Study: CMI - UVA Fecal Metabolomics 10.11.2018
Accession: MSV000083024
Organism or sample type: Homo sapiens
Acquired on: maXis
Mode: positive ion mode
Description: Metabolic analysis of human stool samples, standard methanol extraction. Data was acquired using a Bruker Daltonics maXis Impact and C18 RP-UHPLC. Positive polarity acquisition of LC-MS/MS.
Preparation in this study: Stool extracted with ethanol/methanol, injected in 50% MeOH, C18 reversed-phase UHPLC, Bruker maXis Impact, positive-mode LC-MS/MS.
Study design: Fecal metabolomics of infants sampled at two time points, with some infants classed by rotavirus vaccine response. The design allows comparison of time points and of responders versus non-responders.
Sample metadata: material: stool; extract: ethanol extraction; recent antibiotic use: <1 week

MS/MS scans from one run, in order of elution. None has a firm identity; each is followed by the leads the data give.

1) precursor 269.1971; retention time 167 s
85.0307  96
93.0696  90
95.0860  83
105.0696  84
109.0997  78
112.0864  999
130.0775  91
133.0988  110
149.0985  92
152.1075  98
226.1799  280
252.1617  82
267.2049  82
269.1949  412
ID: Low-mass fragments fit 152.1075 C9H14NO+, 105.0696 C8H9+, 93.0696 C7H9+.

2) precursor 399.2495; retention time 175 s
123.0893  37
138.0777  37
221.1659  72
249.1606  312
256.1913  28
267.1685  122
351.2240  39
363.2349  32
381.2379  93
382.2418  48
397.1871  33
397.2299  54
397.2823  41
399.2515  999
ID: Best ion formula, uncertain: C20H35N2O6+.
Assigned peaks: 221.1659 = C13H21N2O+; 249.1606 = C14H21N2O2+; 256.1913 = C14H26NO3+; 381.2379 = C20H33N2O5+ (loss of H2O); 399.2515 = C20H35N2O6+ precursor

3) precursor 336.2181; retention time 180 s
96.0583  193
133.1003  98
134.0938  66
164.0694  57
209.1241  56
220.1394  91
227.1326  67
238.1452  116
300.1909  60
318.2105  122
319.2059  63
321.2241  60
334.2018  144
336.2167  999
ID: No confident match or formula.

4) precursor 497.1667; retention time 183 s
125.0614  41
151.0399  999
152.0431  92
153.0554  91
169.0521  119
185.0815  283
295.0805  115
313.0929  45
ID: Tentatively COc1cc(C(=O)OCC2OC(Oc3cc(OC)c(OC)c(OC)c3)C(O)C(O)C2O)ccc1O or a related isomer (C23H28O12, [M+H]+). Class: Tannins.
Assigned peaks: 151.0399 = C8H7O3+; 153.0554 = C8H9O3+; 185.0815 = C9H13O4+; 295.0805 = C14H15O7+; 313.0929 = C14H17O8+
Structure candidates for C23H28O12 [M+H]+, most likely first: COc1cc(C(=O)OCC2OC(Oc3cc(OC)c(OC)c(OC)c3)C(O)C(O)C2O)ccc1O (0.51); other (0.49)

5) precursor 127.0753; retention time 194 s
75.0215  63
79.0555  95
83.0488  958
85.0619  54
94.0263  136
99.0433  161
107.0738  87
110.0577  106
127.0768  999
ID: C7H11O2+; most likely C7H10O2 as [M+H]+. No structure assigned.
Assigned peaks: 83.0488 = C5H7O+ (loss of C2H4O); 99.0433 = C5H7O2+ (loss of C2H4); 127.0768 = C7H11O2+ precursor
Structure candidates for C7H10O2 [M+H]+, most likely first: 1,4-dioxaspiro[4.4]non-8-ene, C1=CC2(CC1)OCCO2 (0.14); other (0.86)

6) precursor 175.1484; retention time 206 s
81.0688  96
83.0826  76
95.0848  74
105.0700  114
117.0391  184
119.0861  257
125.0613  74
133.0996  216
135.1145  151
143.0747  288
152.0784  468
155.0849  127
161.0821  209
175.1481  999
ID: Best ion formula, uncertain: C13H19+. Some main peaks are unassigned, so the spectrum may be mixed.

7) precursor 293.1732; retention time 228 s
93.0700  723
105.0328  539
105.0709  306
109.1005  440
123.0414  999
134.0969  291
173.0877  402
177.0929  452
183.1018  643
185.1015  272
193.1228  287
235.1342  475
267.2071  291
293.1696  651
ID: Low-mass fragments fit 134.0969 C9H12N+, 93.0700 C7H9+.

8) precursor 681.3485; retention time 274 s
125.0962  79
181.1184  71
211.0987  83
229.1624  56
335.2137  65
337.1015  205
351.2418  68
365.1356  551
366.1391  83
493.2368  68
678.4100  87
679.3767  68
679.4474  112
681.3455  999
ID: Low-mass fragments fit 125.0962 C8H13O+.
